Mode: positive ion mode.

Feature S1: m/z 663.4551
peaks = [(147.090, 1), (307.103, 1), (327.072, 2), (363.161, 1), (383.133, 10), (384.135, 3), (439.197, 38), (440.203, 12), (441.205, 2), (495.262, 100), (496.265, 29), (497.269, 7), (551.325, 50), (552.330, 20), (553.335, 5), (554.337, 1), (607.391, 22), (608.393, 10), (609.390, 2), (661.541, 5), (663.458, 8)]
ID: Losses from the precursor: C4H8 to 607.391. Composition C42H64O4P+; not identified further. A better scan would help confirm this. RT = 393 s

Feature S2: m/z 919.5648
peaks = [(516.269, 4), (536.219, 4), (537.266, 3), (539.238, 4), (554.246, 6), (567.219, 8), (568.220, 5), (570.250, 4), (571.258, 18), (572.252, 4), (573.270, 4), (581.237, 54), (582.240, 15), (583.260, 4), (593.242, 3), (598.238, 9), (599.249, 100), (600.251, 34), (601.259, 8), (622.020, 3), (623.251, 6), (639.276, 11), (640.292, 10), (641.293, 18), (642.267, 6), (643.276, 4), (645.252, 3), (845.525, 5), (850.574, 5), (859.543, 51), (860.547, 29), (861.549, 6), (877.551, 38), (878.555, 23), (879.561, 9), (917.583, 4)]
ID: Losses from the precursor: C2H2O to 877.551, C2H4O2 to 859.543. RT = 392 s

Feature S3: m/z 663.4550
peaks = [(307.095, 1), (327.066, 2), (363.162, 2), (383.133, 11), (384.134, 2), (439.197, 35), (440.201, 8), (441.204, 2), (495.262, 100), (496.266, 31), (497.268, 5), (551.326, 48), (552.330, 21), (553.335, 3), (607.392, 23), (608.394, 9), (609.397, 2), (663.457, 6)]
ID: Losses from the precursor: C4H8 to 607.392. Composition C42H64O4P+; not identified further. A better scan would help confirm this. RT = 395 s

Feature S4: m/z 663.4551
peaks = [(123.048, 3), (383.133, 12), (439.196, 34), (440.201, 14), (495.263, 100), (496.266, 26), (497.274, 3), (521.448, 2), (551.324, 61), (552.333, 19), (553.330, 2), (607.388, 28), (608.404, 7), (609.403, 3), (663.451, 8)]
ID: Composition C42H64O4P+; not identified further. A better scan would help confirm this. RT = 356 s

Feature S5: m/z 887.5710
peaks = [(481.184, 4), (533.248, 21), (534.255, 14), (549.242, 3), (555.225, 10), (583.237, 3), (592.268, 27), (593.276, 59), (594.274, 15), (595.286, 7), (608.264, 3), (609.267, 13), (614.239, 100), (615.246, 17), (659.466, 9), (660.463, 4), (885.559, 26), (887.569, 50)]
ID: Composition C55H75N4O6+; not identified further. A better scan would help confirm this. RT = 383 s

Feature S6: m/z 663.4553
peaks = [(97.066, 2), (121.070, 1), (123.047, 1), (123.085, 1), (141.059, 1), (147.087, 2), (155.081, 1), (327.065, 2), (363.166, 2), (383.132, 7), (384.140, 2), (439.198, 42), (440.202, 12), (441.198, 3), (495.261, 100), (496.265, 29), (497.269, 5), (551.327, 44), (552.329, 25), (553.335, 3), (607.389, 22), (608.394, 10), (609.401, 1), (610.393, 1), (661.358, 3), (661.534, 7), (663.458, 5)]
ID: Composition C42H64O4P+; not identified further. A better scan would help confirm this. RT = 391 s

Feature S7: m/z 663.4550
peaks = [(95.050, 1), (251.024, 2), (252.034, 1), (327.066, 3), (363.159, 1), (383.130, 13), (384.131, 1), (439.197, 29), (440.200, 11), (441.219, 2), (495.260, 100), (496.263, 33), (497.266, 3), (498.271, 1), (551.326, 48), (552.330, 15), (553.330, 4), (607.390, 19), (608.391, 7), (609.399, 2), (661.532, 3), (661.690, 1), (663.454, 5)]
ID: Losses from the precursor: C4H8 to 607.390. Composition C42H64O4P+; not identified further. A better scan would help confirm this. Some main peaks are unassigned, so the spectrum may be mixed. RT = 389 s

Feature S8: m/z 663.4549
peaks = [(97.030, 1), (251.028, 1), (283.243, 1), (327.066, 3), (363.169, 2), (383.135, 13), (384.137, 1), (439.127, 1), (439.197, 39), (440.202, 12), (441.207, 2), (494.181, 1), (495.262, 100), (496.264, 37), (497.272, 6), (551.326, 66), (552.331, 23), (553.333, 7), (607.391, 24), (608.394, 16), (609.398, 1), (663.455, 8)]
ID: Losses from the precursor: C4H8 to 607.391. Composition C42H64O4P+; not identified further. A better scan would help confirm this. RT = 427 s

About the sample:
Source: Pseudo-nitzschia multistriata
Acquired on: impact HD
Preparation in this study: Cells dried and extracted with methanol; supernatants extracted by C18 solid phase extraction and eluted with methanol. UPLC Kinetex C18 column, Bruker Maxis Impact Q-TOF, ESI positive mode.
Material: cells (endometabolome)
Project: Pseudo-nitzschia multistriata
Accession: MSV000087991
